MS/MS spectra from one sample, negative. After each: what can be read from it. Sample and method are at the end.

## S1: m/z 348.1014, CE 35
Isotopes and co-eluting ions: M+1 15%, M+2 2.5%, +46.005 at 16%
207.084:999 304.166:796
[M-H]- of C16H19N3O4S; a weak lead is Ampicillin, CC1(C)SC2C(NC(=O)C(N)c3ccccc3)C(=O)N2C1C(=O)O or something close to it. This scan alone may not settle the call. Eluted at 4.7 min.
Structure candidates for C16H19N3O4S [M-H]-, most likely first: Ampicillin, CC1(C)SC2C(NC(=O)C(N)c3ccccc3)C(=O)N2C1C(=O)O (56%) | CC1(C)SC2CN(NC(=O)Cc3ccccc3)C(=O)N2C1C(=O)O (6%) | Penicillin T, CC1(C)SC2C(NC(=O)Cc3ccc(N)cc3)C(=O)N2C1C(=O)O (6%) | cephradine, CC1=C(C(=O)O)N2C(=O)C(NC(=O)C(N)C3=CCC=CC3)C2SC1 (4%) | none of these (28%)

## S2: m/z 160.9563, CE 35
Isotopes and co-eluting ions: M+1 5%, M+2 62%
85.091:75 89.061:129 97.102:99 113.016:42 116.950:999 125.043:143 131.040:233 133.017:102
Best ion formula, uncertain: C6H3Cl2O-. May be an in-source fragment. Much of the strong signal is not assigned to this ion. Eluted at 4.7 min.

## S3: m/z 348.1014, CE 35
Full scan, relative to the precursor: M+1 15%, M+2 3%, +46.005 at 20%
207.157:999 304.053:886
Best ion formula, uncertain: C16H18N3O4S-. This scan alone may not settle the call. Much of the strong signal is not assigned to this ion. Eluted at 4.7 min.

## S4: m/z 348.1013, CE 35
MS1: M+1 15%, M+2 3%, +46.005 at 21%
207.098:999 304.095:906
Best ion formula, uncertain: C16H18N3O4S-. This scan alone may not settle the call. Much of the strong signal is not assigned to this ion. Eluted at 5.0 min.

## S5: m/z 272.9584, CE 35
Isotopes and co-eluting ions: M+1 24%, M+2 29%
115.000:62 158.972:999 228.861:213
Likely inorganic or metal-containing ion. Eluted at 4.9 min.

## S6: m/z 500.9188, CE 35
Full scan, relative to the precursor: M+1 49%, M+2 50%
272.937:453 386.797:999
Likely inorganic or metal-containing ion. This scan alone may not settle the call. Eluted at 4.9 min.

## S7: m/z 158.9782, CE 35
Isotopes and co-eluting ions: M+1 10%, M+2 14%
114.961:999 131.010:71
Likely inorganic or metal-containing ion. This scan alone may not settle the call. Eluted at 5.0 min.

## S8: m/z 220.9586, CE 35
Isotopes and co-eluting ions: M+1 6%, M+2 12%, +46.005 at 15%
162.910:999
Best ion formula, uncertain: C8H5Cl2O3-. The selected precursor is its M+2 isotope peak. Eluted at 5.1 min.

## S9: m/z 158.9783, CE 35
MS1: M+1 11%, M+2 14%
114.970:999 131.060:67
Likely inorganic or metal-containing ion. This scan alone may not settle the call. Eluted at 4.8 min.

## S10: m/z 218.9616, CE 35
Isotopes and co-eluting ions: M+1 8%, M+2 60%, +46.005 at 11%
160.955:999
Tentatively 2,4-Dichlorophenoxyacetic acid, O=C(O)COc1ccc(Cl)cc1Cl (C8H6Cl2O3, [M-H]-). Likely class: Benzene and substituted derivatives. This scan alone may not settle the call. Eluted at 5.0 min.
Peaks: 160.955 C6H3Cl2O- (loss of C2H2O2)
Structure candidates for C8H6Cl2O3 [M-H]-, most likely first: 2,4-Dichlorophenoxyacetic acid, O=C(O)COc1ccc(Cl)cc1Cl (59%) | none of these (41%)

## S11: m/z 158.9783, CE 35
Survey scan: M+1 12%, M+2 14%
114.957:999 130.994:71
Likely inorganic or metal-containing ion. This scan alone may not settle the call. Eluted at 4.8 min.

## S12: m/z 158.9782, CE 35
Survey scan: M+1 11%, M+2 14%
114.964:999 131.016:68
Likely inorganic or metal-containing ion. This scan alone may not settle the call. Eluted at 4.7 min.

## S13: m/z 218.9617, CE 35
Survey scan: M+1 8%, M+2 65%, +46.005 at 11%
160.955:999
Ion formula C8H5Cl2O3-; adduct and structure open. This scan alone may not settle the call. Much of the strong signal is not assigned to this ion. Eluted at 4.7 min.

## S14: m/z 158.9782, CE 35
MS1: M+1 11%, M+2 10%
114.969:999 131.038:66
Likely inorganic or metal-containing ion. This scan alone may not settle the call. Eluted at 4.7 min.

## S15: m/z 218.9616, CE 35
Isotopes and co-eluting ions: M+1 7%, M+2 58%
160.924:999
Best ion formula, uncertain: C8H5Cl2O3-. This scan alone may not settle the call. Much of the strong signal is not assigned to this ion. Eluted at 4.7 min.

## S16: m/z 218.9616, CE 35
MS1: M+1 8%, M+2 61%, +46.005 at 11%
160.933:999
Best ion formula, uncertain: C8H5Cl2O3-. Much of the strong signal is not assigned to this ion. Eluted at 5.0 min.

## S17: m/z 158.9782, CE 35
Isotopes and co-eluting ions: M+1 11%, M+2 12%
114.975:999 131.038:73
Likely inorganic or metal-containing ion. This scan alone may not settle the call. Eluted at 5.0 min.

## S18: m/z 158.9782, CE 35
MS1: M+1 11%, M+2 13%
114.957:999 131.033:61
Likely inorganic or metal-containing ion. This scan alone may not settle the call. Eluted at 5.0 min.

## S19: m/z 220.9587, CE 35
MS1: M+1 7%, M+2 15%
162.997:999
Best ion formula, uncertain: C8H5Cl2O3-. The selected precursor is its M+2 isotope peak. Eluted at 4.7 min.

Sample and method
Listed for the study as a whole: Jatropha curcas, blank sample
Acquired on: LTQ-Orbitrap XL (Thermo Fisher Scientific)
Sample: tissue: fruit; isolate: KDRI2022_SE15_JC0003; dev stage: stage 3; organism: Jatropha curcas
Project: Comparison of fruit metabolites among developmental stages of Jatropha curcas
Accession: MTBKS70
